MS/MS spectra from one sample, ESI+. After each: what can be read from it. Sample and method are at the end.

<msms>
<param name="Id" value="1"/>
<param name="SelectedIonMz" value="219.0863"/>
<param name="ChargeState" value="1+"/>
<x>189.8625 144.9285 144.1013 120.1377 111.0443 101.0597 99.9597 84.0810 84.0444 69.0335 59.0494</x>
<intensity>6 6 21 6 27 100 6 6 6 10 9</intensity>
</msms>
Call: Small ions: 111.0443 C6H7O2+, 101.0597 C5H9O2+, 84.0810 C5H10N+, 84.0444 C4H6NO+, 69.0335 C4H5O+, 59.0494 C3H7O+. Retention 659 s.

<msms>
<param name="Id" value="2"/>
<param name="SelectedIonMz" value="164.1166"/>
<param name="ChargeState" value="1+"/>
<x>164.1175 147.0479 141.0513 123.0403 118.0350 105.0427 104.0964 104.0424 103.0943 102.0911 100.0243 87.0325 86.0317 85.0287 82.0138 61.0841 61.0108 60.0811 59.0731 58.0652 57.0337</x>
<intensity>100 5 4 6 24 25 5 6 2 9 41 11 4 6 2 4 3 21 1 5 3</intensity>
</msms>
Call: Small ions: 102.0911 C5H12NO+, 60.0811 C3H10N+, 58.0652 C3H8N+. Retention 659 s.

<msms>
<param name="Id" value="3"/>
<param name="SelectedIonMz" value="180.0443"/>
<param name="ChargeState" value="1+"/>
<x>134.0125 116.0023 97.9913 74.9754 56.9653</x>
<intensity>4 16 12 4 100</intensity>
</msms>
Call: Likely calcium adduct ion: CaC6H10N3O+. Estimated probability 0.90. Retention 654 s.

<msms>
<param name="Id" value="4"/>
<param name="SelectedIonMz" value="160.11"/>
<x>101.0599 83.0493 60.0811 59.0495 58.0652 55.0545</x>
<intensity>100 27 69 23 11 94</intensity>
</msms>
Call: Small ions: 101.0599 C5H9O2+, 83.0493 C5H7O+, 60.0811 C3H10N+, 59.0495 C3H7O+, 58.0652 C3H8N+, 55.0545 C4H7+. Retention 660 s.

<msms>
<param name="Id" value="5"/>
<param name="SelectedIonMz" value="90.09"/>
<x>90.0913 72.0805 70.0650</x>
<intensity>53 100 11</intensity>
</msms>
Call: Small ions: 72.0805 C4H10N+. Retention 659 s.

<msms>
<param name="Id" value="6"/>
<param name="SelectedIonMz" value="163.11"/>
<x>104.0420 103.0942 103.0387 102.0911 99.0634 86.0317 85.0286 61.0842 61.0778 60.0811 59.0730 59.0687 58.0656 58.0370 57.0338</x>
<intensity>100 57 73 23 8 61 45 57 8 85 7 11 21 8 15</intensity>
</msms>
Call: Small ions: 60.0811 C3H10N+, 58.0656 C3H8N+, 57.0338 C3H5O+. Retention 658 s.

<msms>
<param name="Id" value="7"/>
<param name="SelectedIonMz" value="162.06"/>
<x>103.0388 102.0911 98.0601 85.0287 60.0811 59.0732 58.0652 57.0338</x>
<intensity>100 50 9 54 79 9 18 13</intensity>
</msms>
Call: Small ions: 102.0911 C5H12NO+, 98.0601 C5H8NO+, 85.0287 C4H5O2+, 60.0811 C3H10N+, 58.0652 C3H8N+, 57.0338 C3H5O+. Possible markers: 85.0287 (the acylcarnitine marker). Retention 658 s.

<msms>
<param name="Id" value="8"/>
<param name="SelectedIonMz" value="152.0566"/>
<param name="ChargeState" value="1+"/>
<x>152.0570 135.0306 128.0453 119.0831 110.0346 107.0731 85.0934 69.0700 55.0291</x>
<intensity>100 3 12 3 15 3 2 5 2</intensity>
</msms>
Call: Small ions: 135.0306 C5H3N4O+, 110.0346 C4H4N3O+, 55.0291 C2H3N2+. Retention 657 s.

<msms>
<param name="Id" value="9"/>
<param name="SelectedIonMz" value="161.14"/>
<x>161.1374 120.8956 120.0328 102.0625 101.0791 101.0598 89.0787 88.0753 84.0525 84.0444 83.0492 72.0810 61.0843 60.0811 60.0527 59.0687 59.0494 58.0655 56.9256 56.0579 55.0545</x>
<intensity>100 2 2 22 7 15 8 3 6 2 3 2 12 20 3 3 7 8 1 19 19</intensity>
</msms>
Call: Small ions: 88.0753 C4H10NO+, 72.0810 C4H10N+, 60.0811 C3H10N+, 58.0655 C3H8N+. Retention 655 s.

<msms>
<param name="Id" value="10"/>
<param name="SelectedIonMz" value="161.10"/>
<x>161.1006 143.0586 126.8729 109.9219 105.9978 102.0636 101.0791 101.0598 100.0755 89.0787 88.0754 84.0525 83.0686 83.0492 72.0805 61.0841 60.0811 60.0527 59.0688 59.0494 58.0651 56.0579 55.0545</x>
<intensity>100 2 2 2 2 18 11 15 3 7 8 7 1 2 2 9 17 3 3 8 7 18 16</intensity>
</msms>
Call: Ion formula C7H14NO3+; adduct and structure open. What was isolated is the M+1 isotope of that ion. Retention 654 s.

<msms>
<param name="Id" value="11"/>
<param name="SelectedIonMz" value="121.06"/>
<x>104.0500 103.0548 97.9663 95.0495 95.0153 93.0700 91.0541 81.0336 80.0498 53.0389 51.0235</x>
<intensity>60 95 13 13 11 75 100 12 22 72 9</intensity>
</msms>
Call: Small ions: 53.0389 C4H5+. Retention 655 s.

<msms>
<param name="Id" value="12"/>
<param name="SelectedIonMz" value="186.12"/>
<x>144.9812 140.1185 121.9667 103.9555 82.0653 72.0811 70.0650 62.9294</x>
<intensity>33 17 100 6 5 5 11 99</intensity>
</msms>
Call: Unknown. Retention 657 s.

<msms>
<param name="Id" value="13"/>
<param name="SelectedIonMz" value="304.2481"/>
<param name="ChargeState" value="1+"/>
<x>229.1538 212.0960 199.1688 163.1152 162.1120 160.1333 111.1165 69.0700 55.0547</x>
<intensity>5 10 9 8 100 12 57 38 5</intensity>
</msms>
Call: Small ions: 160.1333 C8H18NO2+, 111.1165 C8H15+, 69.0700 C5H9+, 55.0547 C4H7+. Retention 660 s.

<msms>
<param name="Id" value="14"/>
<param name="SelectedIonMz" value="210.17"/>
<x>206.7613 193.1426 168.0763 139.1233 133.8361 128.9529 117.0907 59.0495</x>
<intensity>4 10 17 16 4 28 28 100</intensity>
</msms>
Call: Small ions: 139.1233 C8H15N2+. Retention 658 s.

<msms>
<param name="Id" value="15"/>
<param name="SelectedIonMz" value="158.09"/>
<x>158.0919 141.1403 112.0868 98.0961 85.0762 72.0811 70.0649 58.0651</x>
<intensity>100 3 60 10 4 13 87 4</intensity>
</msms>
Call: Small ions: 58.0651 C3H8N+. Retention 660 s.

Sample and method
Organism: Homo sapiens
Instrument: Q Exactive
Extract: chloroform/methanol/water (1:3:1)
Material: urine
Smoking: NonSmoker
Clinical group: resistant hypertension patients
Method: pHILIC, Q Exactive, positive mode MS/MS
Data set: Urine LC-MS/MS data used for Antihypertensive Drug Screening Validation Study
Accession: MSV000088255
